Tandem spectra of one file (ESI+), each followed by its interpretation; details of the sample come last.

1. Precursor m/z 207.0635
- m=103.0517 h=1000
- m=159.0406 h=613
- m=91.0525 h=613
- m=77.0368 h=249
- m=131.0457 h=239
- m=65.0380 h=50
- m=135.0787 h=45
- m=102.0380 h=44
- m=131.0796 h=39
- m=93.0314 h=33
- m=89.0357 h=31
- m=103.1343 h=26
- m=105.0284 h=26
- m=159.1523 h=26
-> Tentative composition C9H12NaO4+. Confidence 0.61. Retention 41 s.

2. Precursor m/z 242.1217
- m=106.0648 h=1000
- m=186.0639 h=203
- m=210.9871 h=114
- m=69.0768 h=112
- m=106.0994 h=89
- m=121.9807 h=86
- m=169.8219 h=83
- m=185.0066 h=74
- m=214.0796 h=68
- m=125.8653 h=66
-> Candidate ion formulas, none certain: C12H20NO2S+, score 0.17. Retention 23 s.

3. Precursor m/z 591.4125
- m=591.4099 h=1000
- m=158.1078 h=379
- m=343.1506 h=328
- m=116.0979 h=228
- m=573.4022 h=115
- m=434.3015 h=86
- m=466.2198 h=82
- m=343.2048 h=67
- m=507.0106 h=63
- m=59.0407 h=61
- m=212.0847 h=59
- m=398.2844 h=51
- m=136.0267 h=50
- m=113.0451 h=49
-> Neutral losses: H2O to 573.4022. Retention 34 s.

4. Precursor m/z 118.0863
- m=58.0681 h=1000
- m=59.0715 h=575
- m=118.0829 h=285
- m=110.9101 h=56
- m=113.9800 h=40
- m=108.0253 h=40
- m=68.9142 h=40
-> Ion formula C5H12NO2+; adduct and structure open. Much of the strong signal is not assigned to this ion. Retention 4 s.

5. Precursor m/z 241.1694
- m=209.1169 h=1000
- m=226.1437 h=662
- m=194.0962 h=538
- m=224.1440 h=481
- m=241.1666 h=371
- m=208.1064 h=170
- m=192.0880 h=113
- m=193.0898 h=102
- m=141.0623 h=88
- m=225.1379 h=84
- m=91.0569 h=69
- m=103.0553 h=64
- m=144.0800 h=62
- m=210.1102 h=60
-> Ion formula C16H21N2+; adduct and structure open. Much of the strong signal is not assigned to this ion. Retention 43 s.

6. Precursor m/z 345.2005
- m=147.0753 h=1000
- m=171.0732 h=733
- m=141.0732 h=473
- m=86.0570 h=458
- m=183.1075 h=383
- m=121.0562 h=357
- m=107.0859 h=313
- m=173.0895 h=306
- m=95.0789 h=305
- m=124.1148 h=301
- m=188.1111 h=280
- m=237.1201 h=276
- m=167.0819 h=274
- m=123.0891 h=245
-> No annotation. Retention 37 s.

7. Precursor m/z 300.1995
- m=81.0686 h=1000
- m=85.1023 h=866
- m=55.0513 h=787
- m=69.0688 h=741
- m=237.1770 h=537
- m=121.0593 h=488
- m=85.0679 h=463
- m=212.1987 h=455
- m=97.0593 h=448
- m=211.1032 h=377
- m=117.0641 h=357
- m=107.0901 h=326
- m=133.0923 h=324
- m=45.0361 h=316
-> No annotation. Retention 47 s.

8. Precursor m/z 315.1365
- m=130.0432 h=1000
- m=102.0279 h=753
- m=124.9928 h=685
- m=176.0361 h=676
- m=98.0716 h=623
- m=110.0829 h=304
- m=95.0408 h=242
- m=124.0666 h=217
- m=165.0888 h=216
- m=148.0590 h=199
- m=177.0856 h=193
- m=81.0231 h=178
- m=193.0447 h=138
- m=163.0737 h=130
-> Unknown. Retention 31 s.

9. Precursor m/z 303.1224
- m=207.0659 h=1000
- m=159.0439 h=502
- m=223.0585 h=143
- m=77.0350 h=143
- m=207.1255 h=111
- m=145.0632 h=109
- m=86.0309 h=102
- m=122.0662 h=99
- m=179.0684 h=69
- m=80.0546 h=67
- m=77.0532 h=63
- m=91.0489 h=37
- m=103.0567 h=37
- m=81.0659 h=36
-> Assigned ions: 223.0585 C11H11O5+, 159.0439 C10H7O2+. Ion formula C17H19O5+; adduct and structure open. Retention 48 s.

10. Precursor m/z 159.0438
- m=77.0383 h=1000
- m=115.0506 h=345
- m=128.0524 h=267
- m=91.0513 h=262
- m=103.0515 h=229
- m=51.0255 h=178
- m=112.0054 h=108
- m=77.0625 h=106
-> Tentative composition C10H7O2+. Retention 45 s.

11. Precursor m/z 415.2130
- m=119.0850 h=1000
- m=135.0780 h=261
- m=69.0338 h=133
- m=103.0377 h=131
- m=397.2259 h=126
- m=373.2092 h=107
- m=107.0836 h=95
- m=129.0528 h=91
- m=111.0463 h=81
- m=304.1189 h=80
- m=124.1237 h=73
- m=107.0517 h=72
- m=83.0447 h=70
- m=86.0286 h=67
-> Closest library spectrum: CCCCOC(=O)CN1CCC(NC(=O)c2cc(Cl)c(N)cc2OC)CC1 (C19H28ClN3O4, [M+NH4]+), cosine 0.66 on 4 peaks; too weak to name it. Retention 50 s.

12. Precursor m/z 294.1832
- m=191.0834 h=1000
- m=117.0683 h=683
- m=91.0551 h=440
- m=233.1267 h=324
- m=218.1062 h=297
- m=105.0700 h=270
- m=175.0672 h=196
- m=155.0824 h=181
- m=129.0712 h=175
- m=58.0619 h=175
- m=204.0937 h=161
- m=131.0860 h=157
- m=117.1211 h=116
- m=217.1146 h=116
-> Unknown. Retention 45 s.

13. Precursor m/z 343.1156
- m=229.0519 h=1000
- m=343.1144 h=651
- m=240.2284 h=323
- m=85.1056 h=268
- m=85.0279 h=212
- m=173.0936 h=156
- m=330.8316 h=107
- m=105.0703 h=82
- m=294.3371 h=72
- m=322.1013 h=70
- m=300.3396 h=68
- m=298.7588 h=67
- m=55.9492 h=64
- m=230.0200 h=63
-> Peaks explained: 173.0936 C10H14NaO+, 105.0703 C8H9+, 85.0279 C4H5O2+. Tentative composition C17H20NaO6+. Much of the strong signal is not assigned to this ion. Retention 48 s.

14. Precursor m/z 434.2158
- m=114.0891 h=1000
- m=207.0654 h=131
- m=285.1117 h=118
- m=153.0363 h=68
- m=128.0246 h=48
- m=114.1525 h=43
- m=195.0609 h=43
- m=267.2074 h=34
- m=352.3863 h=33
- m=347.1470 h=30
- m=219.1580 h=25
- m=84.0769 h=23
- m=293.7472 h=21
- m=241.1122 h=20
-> Tentative composition C23H32NO7+. This scan alone may not settle the call. Retention 42 s.

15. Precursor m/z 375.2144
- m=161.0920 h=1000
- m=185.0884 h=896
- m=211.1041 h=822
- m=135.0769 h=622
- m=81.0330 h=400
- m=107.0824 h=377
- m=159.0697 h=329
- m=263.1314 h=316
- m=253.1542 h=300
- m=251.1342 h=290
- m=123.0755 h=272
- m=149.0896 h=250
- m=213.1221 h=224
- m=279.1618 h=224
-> Main product ions: 253.1542 C16H22NaO+, 135.0769 C7H12NaO+, 81.0330 C5H5O+. Tentative composition C20H32NaO5+. Much of the strong signal is not assigned to this ion. Retention 38 s.

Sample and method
Preparation in this study: Urine frozen at -80 C; analysed by Q-TOF LC-MS/MS in positive mode; pooled group samples injected at two volumes.
Run type: pooled QC
Method: Q-TOF LC-MS/MS positive mode
Dataset: Metabolomics Workbench ST000329 - GNPS - Minimal change disease and focal segmental sclerosis in urine
Tags: Metabolomics Workbench, ST000329, Metabolomics
